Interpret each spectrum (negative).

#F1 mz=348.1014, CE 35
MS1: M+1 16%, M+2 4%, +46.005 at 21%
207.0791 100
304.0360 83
[M-H]- of C16H19N3O4S; a weak lead is Ampicillin, CC1(C)SC2C(NC(=O)C(N)c3ccccc3)C(=O)N2C1C(=O)O or something close to it. A better scan would help confirm this. RT = 10.5 min.
Candidates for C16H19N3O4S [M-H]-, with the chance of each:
Ampicillin, CC1(C)SC2C(NC(=O)C(N)c3ccccc3)C(=O)N2C1C(=O)O: 0.68
Penicillin T, CC1(C)SC2C(NC(=O)Cc3ccc(N)cc3)C(=O)N2C1C(=O)O: 0.03
not listed: 0.29

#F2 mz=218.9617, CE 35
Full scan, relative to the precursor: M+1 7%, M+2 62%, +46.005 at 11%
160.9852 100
Tentative composition C8H5Cl2O3-. Some main peaks are unassigned, so the spectrum may be mixed. RT = 10.5 min

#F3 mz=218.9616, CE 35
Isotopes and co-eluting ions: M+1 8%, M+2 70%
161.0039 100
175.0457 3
Tentative composition C8H5Cl2O3-. A better scan would help confirm this. Some main peaks are unassigned, so the spectrum may be mixed. RT = 10.5 min

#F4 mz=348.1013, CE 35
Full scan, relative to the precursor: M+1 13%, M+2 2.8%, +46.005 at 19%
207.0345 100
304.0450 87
[M-H]- of C16H19N3O4S; a weak lead is Ampicillin, CC1(C)SC2C(NC(=O)C(N)c3ccccc3)C(=O)N2C1C(=O)O or something close to it. A better scan would help confirm this. RT = 10.5 min.
Candidates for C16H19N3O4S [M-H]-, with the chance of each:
Ampicillin, CC1(C)SC2C(NC(=O)C(N)c3ccccc3)C(=O)N2C1C(=O)O: 0.68
Penicillin T, CC1(C)SC2C(NC(=O)Cc3ccc(N)cc3)C(=O)N2C1C(=O)O: 0.03
not listed: 0.29

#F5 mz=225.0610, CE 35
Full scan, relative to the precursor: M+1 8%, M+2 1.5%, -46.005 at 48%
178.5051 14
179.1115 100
Tentative composition C7H13O8-. This ion alone may not settle the call. Some main peaks are unassigned, so the spectrum may be mixed. RT = 10.4 min

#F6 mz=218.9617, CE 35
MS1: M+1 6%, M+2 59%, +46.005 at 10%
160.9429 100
The ion is C8H5Cl2O3-. A better scan would help confirm this. Some main peaks are unassigned, so the spectrum may be mixed. RT = 10.5 min

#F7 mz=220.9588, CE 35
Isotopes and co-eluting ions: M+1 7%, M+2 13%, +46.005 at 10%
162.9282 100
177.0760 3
The ion is C8H5Cl2O3-. The selected precursor is its M+2 isotope peak. RT = 10.4 min

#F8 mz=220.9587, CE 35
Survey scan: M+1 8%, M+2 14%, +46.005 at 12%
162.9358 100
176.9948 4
Tentatively 2,4-Dichlorophenoxyacetic acid, O=C(O)COc1ccc(Cl)cc1Cl (C8H6Cl2O3, [M-H]-). The selected precursor is its M+2 isotope peak. RT = 10.5 min

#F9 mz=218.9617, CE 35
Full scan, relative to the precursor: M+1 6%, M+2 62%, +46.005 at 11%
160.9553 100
[M-H]- of C8H6Cl2O3; a weak lead is 2,4-Dichlorophenoxyacetic acid, O=C(O)COc1ccc(Cl)cc1Cl or something close to it. RT = 10.4 min.
Annotated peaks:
160.9553: C6H3Cl2O-
Candidates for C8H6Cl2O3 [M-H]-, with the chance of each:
2,4-Dichlorophenoxyacetic acid, O=C(O)COc1ccc(Cl)cc1Cl: 0.31
not listed: 0.69

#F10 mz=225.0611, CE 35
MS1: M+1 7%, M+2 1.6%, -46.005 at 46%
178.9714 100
Tentative composition C7H13O8-. This ion alone may not settle the call. Some main peaks are unassigned, so the spectrum may be mixed. RT = 10.4 min

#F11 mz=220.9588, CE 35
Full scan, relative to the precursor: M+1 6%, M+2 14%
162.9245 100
The ion is C8H5Cl2O3-. The selected precursor is its M+2 isotope peak. RT = 10.5 min

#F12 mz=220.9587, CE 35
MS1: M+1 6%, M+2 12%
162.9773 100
Tentative composition C8H5Cl2O3-. The selected precursor is its M+2 isotope peak. RT = 10.5 min

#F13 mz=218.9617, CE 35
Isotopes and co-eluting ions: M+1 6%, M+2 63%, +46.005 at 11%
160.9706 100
Tentative composition C8H5Cl2O3-. Some main peaks are unassigned, so the spectrum may be mixed. RT = 10.4 min

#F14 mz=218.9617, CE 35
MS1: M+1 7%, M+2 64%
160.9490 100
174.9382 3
Tentative composition C8H5Cl2O3-. A better scan would help confirm this. Some main peaks are unassigned, so the spectrum may be mixed. RT = 10.6 min

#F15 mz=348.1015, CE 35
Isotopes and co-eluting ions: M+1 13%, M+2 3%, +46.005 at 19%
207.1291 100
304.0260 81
Tentative composition C16H18N3O4S-. A better scan would help confirm this. Some main peaks are unassigned, so the spectrum may be mixed. RT = 10.4 min

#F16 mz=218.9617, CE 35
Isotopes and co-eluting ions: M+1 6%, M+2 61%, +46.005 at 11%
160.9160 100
The ion is C8H5Cl2O3-. A better scan would help confirm this. Some main peaks are unassigned, so the spectrum may be mixed. RT = 10.4 min

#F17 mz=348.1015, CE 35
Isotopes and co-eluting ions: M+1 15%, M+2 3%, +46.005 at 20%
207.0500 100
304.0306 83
[M-H]- of C16H19N3O4S; a weak lead is Ampicillin, CC1(C)SC2C(NC(=O)C(N)c3ccccc3)C(=O)N2C1C(=O)O or something close to it. A better scan would help confirm this. RT = 10.5 min.
Annotated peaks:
207.0500: C11H11O2S-
Candidates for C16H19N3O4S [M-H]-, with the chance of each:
Ampicillin, CC1(C)SC2C(NC(=O)C(N)c3ccccc3)C(=O)N2C1C(=O)O: 0.68
Penicillin T, CC1(C)SC2C(NC(=O)Cc3ccc(N)cc3)C(=O)N2C1C(=O)O: 0.03
not listed: 0.29

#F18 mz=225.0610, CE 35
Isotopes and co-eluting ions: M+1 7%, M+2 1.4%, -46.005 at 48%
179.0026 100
Tentative composition C7H13O8-. This ion alone may not settle the call. Some main peaks are unassigned, so the spectrum may be mixed. RT = 10.4 min

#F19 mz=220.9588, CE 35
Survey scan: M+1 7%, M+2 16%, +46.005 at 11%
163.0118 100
Tentative composition C8H5Cl2O3-. The selected precursor is its M+2 isotope peak. RT = 10.5 min

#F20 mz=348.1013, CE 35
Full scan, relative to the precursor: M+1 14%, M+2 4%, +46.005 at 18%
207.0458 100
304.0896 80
[M-H]- of C16H19N3O4S; a weak lead is Ampicillin, CC1(C)SC2C(NC(=O)C(N)c3ccccc3)C(=O)N2C1C(=O)O or something close to it. A better scan would help confirm this. RT = 10.4 min.
Candidates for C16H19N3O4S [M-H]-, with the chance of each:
Ampicillin, CC1(C)SC2C(NC(=O)C(N)c3ccccc3)C(=O)N2C1C(=O)O: 0.54
Penicillin T, CC1(C)SC2C(NC(=O)Cc3ccc(N)cc3)C(=O)N2C1C(=O)O: 0.04
not listed: 0.42

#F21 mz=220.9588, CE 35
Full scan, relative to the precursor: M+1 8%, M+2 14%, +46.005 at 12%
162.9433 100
Tentative composition C8H5Cl2O3-. The selected precursor is its M+2 isotope peak. RT = 10.4 min

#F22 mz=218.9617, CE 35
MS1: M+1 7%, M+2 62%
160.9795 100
Tentative composition C8H5Cl2O3-. Some main peaks are unassigned, so the spectrum may be mixed. RT = 10.4 min

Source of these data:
Listed for the study as a whole: Jatropha curcas, blank sample
Acquired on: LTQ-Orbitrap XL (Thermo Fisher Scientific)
This injection: tissue: fruit; organism: Jatropha curcas; isolate: KDRI2022_SE15_JC0003
Project: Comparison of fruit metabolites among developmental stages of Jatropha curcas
